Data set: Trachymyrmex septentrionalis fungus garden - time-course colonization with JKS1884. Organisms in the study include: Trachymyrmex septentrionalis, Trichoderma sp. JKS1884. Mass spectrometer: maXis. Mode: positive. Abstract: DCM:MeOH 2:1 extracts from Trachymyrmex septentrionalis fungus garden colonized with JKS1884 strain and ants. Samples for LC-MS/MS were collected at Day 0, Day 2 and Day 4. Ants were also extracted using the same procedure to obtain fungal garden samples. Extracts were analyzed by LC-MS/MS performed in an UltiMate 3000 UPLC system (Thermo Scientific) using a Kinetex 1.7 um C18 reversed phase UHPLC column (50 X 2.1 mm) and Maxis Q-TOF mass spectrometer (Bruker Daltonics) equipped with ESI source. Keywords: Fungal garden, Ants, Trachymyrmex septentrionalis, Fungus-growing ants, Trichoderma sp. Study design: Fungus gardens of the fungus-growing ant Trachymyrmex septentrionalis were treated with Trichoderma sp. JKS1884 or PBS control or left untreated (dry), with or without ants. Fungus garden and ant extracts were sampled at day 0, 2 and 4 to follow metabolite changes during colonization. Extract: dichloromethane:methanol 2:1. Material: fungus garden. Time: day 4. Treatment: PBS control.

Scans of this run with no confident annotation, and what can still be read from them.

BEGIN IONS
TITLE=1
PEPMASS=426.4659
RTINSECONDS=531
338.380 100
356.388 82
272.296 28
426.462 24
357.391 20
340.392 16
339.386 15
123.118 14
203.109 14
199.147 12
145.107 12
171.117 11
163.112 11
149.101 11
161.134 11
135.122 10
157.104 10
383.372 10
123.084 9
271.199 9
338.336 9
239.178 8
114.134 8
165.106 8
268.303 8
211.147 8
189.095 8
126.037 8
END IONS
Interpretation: Fragments: 338.380 C23H48N+, 272.296 C17H38NO+, 268.303 C18H38N+, 123.118 C9H15+. Ion formula probably C28H60NO+.

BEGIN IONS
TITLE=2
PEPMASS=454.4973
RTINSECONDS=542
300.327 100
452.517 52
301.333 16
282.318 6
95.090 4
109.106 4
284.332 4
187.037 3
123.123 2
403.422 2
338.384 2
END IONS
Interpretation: Fragment formulas: 300.327 C19H42NO+, 282.318 C19H40N+. Ion formula probably C30H64NO+.

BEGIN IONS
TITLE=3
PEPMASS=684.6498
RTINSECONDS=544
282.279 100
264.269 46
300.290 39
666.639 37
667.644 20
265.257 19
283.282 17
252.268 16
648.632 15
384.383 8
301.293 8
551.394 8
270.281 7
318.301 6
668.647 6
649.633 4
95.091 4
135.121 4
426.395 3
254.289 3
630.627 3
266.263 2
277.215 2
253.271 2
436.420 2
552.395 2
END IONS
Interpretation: Mass differences fit 2 H2O to 648.632. Main product ions: 666.639 C42H84NO4+, 300.290 C18H38NO2+, 282.279 C18H36NO+, 264.269 C18H34N+. A weak lead: Cer 42:0;O4, C42H85NO5, [M+H]+.

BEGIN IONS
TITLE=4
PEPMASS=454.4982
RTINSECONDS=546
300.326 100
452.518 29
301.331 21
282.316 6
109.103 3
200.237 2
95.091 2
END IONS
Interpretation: Fragment formulas: 300.326 C19H42NO+, 282.316 C19H40N+. Ion formula probably C30H64NO+.

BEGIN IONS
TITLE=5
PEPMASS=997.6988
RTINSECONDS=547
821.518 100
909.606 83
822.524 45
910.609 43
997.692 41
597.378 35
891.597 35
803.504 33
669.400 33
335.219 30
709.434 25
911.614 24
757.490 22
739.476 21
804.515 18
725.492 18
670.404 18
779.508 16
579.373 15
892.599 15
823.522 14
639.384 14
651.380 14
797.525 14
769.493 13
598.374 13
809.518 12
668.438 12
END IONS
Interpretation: Ion formula probably C61H99NaO7P+. This ion alone may not settle the call.

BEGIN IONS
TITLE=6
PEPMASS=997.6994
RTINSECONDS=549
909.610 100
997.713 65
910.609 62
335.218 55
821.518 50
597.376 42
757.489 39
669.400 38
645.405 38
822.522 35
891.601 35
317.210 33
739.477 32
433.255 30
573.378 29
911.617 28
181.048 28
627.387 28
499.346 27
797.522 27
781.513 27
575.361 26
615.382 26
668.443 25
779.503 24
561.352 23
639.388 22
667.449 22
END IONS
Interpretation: Ion formula probably C61H99NaO7P+. This ion alone may not settle the call.

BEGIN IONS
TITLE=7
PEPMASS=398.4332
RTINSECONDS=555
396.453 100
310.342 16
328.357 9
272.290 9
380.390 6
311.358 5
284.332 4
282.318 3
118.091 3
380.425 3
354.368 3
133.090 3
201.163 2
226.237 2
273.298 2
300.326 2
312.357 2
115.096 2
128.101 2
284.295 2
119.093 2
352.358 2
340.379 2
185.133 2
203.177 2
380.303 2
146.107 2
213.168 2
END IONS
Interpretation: Ion formula probably C26H56NO+. Some main peaks are unassigned, so the spectrum may be mixed.

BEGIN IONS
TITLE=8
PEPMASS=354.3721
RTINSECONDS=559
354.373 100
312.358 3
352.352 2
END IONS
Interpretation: The ion is C23H48NO+. This scan alone may not settle the call.

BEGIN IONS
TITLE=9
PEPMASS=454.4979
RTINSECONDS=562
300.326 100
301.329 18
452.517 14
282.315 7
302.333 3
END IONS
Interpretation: Ion formula probably C30H64NO+.

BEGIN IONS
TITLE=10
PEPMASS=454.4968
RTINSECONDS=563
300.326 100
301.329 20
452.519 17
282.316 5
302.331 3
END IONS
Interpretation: Main product ions: 300.326 C19H42NO+, 282.316 C19H40N+. Ion formula probably C30H64NO+.

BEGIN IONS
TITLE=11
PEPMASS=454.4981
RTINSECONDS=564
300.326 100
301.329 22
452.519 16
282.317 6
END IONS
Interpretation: Ion formula probably C30H64NO+.

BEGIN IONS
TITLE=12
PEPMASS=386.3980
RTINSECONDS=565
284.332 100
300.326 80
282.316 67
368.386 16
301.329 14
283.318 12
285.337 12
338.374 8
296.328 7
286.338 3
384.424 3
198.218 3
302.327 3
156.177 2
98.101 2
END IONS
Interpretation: Ion formula probably C24H52NO2+. This ion alone may not settle the call.

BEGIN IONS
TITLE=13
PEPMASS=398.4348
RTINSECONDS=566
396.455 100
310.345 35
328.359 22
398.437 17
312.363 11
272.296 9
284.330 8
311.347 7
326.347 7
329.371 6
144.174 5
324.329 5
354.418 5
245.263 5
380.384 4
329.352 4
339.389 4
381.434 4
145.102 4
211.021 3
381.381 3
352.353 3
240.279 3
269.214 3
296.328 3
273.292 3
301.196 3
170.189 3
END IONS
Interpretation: Fragments: 328.359 C21H46NO+, 312.363 C21H46N+, 272.296 C17H38NO+. Ion formula probably C26H56NO+.

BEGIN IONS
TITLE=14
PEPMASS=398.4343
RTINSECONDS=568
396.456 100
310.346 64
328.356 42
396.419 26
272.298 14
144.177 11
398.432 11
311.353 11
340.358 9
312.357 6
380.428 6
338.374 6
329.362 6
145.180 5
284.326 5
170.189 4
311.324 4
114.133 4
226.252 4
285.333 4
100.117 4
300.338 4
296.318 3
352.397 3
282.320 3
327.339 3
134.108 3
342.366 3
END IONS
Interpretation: Ion formula probably C26H56NO+. This scan alone may not settle the call.

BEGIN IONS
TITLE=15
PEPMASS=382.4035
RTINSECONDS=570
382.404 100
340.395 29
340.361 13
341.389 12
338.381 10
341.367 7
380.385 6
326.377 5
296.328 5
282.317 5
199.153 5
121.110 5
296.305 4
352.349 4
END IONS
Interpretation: Mass differences fit C2H2O to 340.395. Ion formula probably C25H52NO+. This scan alone may not settle the call.
